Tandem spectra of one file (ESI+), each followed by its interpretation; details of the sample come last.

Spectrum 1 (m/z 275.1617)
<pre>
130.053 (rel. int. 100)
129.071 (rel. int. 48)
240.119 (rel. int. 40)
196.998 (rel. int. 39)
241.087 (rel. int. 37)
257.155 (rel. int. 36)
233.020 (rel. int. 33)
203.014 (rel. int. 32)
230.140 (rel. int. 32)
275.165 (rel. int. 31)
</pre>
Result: Neutral losses: CH3NO to 230.140. By mass alone: 129.071 C10H9+. Formula: undetermined. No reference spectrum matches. Observed at 95 s.

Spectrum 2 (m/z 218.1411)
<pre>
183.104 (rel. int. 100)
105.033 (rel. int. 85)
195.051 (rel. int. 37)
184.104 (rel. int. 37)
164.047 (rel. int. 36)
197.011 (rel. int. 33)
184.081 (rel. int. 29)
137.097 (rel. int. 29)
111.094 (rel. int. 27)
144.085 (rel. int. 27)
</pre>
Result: Ion formula probably C10H20NO4+. Much of the strong signal is not assigned to this ion. Observed at 97 s.

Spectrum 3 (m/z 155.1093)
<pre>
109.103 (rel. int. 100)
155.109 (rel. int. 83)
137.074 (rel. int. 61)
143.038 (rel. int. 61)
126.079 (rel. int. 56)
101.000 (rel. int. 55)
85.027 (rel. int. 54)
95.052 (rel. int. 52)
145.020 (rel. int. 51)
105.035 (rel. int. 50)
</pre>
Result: Ion formula probably C9H15O2+. This scan alone may not settle the call. Much of the strong signal is not assigned to this ion. Observed at 97 s.

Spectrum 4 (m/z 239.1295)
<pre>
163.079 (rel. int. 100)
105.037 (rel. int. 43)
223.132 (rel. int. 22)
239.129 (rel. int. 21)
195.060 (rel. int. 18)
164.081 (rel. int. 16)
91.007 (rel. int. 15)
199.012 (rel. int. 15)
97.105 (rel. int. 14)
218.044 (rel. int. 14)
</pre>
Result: Ion formula probably C13H19O4+. Much of the strong signal is not assigned to this ion. Observed at 98 s.

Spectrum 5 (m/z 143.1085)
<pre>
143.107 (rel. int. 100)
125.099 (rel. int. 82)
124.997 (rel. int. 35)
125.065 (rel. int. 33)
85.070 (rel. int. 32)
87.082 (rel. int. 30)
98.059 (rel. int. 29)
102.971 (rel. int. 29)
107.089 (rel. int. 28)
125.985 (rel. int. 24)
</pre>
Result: Likely formula C8H14O2 ([M+H]+, ion C8H15O2+). Observed at 98 s.

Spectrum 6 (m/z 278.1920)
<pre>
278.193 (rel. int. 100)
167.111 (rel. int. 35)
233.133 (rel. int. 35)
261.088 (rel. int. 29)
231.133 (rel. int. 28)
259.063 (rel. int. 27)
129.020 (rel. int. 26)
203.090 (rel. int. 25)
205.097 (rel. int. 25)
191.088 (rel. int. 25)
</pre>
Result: Ion formula probably C20H24N+. Much of the strong signal is not assigned to this ion. Observed at 100 s.

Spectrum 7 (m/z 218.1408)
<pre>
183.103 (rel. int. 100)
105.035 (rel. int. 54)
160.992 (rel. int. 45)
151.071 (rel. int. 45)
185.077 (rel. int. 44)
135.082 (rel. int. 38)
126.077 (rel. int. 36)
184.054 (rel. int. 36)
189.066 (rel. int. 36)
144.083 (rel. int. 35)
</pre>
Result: Ion formula probably C10H20NO4+. Much of the strong signal is not assigned to this ion. Observed at 100 s.

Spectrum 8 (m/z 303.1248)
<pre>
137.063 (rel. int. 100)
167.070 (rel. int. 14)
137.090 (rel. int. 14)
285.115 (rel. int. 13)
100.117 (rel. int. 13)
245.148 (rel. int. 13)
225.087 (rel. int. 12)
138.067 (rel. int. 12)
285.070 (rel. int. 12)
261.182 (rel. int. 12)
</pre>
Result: Ion formula probably C17H19O5+. This scan alone may not settle the call. Much of the strong signal is not assigned to this ion. Observed at 101 s.

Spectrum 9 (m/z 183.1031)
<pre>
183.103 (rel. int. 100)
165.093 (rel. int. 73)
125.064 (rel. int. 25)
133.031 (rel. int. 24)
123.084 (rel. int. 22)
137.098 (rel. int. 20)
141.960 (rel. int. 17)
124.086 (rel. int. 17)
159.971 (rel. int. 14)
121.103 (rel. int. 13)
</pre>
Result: Composition C10H15O3+; not identified further. Observed at 102 s.

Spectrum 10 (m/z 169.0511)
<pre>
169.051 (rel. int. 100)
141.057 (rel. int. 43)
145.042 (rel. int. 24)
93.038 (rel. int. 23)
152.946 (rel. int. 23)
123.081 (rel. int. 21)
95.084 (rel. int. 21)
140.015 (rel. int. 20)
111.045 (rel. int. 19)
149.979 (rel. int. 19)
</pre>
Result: Ion formula probably C8H9O4+. This scan alone may not settle the call. Much of the strong signal is not assigned to this ion. Observed at 103 s.

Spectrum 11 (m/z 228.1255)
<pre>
149.062 (rel. int. 100) = C9H9O2+ (loss of C2H9NO2)
211.097 (rel. int. 38) = C11H15O4+ (loss of NH3)
105.035 (rel. int. 26) = C7H5O+
209.154 (rel. int. 12)
193.126 (rel. int. 11)
91.057 (rel. int. 11)
123.084 (rel. int. 9)
106.042 (rel. int. 9)
193.221 (rel. int. 8)
127.118 (rel. int. 8)
</pre>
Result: Ion formula probably C11H18NO4+. Observed at 103 s.

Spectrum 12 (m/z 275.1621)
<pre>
257.151 (rel. int. 100) = C12H21N2O4+ (loss of H2O)
111.082 (rel. int. 71) = C7H11O+
147.079 (rel. int. 44) = C5H11N2O3+
129.067 (rel. int. 35) = C5H9N2O2+
130.051 (rel. int. 33) = C5H8NO3+
173.059 (rel. int. 25) = C6H9N2O4+
240.128 (rel. int. 25)
128.108 (rel. int. 22) = C7H14NO+
118.089 (rel. int. 22)
223.131 (rel. int. 17) = C8H19N2O5+ (loss of C4H4)
</pre>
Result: Ion formula probably C12H23N2O5+. Class: Carboxylic acids and derivatives. Observed at 104 s.
Possible structures for C12H22N2O5 [M+H]+ (probability): N(2)-(3-hydroxy-3-methylhexanoyl)-glutamine, CCCC(C)(O)CC(=O)NC(CCC(N)=O)C(=O)O (0.19) | 5-amino-2-(3-hydroxyheptanoylamino)-5-oxopentanoic acid, CCCCC(O)CC(=O)NC(CCC(N)=O)C(=O)O (in silico) (0.03) | not listed (0.78)

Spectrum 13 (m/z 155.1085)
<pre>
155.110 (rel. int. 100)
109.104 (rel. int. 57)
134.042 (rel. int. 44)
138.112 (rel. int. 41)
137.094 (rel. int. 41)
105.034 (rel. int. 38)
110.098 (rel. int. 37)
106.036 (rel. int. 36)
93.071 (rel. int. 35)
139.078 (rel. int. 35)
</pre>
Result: Composition C9H15O2+; not identified further. Observed at 104 s.

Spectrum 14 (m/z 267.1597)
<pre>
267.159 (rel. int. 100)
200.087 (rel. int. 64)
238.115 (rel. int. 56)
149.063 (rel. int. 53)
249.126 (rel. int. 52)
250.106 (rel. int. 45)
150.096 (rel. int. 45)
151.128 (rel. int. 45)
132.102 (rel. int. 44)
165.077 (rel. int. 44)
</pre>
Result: Ion formula probably C15H23O4+. This scan alone may not settle the call. Much of the strong signal is not assigned to this ion. Observed at 105 s.

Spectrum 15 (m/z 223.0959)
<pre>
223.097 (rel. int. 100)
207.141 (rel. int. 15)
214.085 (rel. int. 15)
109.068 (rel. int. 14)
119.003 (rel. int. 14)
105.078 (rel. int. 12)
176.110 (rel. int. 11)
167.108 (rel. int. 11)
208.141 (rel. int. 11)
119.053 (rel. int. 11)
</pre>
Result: Ion formula probably C10H16NaO4+. Another ion of the same compound would help confirm this. Observed at 105 s.

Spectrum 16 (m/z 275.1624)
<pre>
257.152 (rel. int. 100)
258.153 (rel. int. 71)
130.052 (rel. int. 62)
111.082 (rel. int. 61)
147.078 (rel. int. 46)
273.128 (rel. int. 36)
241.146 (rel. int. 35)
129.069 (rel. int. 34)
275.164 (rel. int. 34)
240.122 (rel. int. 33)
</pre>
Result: Ion formula probably C12H23N2O5+. Observed at 105 s.

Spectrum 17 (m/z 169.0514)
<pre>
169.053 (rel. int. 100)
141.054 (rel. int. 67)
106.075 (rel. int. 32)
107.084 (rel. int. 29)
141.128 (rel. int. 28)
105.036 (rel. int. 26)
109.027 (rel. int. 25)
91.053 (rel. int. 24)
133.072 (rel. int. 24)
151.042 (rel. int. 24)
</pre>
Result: Neutral losses: H2O to 151.042, CH2O2 + H2O to 105.036. Formula: undetermined. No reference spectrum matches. Observed at 105 s.

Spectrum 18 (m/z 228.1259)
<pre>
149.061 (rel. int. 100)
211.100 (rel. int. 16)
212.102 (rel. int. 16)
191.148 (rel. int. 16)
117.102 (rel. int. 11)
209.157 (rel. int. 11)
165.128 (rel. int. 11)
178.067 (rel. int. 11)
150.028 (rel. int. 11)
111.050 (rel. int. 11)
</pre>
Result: Ion formula probably C11H18NO4+. This scan alone may not settle the call. Observed at 106 s.

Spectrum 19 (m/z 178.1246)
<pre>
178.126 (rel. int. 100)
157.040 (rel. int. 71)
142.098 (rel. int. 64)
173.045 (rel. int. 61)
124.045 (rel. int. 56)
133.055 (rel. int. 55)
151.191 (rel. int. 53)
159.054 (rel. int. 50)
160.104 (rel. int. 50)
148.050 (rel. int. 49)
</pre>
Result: Ion formula probably C11H16NO+. This scan alone may not settle the call. Much of the strong signal is not assigned to this ion. Observed at 106 s.

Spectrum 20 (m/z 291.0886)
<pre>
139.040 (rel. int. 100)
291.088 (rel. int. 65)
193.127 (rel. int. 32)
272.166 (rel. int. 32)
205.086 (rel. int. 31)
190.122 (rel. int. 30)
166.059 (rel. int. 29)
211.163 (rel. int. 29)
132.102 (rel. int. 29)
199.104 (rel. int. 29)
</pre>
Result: Composition C15H15O6+; not identified further. This scan alone may not settle the call. Much of the strong signal is not assigned to this ion. Observed at 108 s.

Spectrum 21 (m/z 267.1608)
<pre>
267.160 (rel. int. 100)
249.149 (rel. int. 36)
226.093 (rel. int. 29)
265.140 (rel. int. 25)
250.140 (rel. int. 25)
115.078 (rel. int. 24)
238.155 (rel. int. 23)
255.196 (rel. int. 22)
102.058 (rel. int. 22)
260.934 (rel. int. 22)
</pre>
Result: Ion formula probably C15H23O4+. Observed at 108 s.

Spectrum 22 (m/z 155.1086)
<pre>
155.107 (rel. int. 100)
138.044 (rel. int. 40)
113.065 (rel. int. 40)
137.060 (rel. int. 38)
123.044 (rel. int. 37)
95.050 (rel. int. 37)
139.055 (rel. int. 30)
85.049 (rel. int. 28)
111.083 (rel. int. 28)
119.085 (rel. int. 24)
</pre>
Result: Composition C9H15O2+; not identified further. This scan alone may not settle the call. Observed at 109 s.

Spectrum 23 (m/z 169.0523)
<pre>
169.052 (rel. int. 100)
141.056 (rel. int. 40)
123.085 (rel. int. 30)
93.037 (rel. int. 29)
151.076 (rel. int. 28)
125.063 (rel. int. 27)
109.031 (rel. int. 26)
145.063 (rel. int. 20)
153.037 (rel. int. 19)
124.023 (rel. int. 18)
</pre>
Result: Ion formula probably C8H9O4+. This scan alone may not settle the call. Observed at 109 s.

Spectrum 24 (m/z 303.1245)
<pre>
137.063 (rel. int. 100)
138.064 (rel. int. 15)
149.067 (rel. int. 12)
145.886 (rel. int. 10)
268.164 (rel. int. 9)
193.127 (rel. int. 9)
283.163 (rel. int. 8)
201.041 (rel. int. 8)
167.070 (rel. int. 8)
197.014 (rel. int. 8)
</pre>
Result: Composition C17H19O5+; not identified further. This scan alone may not settle the call. Much of the strong signal is not assigned to this ion. Observed at 110 s.

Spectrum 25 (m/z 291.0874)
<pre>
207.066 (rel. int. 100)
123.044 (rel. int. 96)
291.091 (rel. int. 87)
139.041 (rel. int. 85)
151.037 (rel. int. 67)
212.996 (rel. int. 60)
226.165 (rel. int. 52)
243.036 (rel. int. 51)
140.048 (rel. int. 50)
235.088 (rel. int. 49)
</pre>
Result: Ion formula probably C15H15O6+. This scan alone may not settle the call. Much of the strong signal is not assigned to this ion. Observed at 110 s.

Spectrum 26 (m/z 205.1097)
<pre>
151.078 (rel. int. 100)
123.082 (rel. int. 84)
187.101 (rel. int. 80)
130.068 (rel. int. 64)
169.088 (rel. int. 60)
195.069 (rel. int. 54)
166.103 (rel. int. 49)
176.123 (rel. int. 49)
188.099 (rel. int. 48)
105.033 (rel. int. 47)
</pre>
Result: Ion formula probably C9H17O5+. This scan alone may not settle the call. Much of the strong signal is not assigned to this ion. Observed at 110 s.

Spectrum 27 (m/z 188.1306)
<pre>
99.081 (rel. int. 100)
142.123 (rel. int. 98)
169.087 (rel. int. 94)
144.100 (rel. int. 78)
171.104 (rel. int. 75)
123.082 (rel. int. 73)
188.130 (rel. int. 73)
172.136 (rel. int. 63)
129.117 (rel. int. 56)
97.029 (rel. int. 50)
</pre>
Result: Likely formula C9H17NO3 ([M+H]+, ion C9H18NO3+). Observed at 110 s.

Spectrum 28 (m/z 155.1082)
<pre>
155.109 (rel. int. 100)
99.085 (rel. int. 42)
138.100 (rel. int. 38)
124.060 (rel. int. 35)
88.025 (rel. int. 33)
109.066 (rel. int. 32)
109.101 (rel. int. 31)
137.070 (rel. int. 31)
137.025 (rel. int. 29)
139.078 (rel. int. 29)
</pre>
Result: Ion formula probably C9H15O2+. Much of the strong signal is not assigned to this ion. Observed at 110 s.

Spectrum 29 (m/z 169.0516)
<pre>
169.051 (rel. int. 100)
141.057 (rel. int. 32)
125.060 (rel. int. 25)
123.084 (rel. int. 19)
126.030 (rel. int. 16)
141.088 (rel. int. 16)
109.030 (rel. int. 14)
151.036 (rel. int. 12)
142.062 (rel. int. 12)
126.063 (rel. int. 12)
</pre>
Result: Ion formula probably C8H9O4+. Observed at 111 s.

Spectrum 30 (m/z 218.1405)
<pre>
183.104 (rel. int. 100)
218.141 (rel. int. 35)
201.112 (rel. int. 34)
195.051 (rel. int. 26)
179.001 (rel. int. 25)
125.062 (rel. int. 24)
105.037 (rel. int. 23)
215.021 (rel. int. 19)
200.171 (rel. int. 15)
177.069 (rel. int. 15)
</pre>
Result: Composition C10H20NO4+; not identified further. Observed at 111 s.

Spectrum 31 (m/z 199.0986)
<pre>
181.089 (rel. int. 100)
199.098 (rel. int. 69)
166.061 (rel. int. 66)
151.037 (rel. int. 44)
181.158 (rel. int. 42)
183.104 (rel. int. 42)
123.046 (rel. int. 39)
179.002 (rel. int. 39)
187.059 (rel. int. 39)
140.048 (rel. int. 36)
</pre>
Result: Ion formula probably C10H15O4+. Much of the strong signal is not assigned to this ion. Observed at 111 s.

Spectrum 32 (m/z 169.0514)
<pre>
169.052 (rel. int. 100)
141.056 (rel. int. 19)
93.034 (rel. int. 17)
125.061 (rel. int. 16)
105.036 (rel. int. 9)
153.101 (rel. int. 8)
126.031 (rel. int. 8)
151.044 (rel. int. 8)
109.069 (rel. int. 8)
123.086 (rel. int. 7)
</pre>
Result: Ion formula probably C8H9O4+. Observed at 112 s.

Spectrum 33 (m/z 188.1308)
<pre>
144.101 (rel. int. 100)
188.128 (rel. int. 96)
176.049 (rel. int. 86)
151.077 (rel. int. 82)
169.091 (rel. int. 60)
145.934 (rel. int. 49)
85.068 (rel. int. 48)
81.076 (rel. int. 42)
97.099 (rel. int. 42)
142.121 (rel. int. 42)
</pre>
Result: Ion formula probably C9H18NO3+. This scan alone may not settle the call. Much of the strong signal is not assigned to this ion. Observed at 113 s.

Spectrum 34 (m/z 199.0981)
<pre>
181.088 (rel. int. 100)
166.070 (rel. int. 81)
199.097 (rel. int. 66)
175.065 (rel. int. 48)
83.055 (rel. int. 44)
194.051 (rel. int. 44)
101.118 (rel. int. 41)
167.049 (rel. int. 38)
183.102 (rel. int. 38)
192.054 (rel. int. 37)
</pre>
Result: Ion formula probably C10H15O4+. Much of the strong signal is not assigned to this ion. Observed at 113 s.

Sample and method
Organism: Homo sapiens
Instrument: maXis
Preparation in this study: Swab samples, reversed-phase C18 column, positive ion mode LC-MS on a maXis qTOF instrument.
Material: skin swab, chest
Method: C18 column, positive mode, maXis
Title: Surferbiome Morocco
Repository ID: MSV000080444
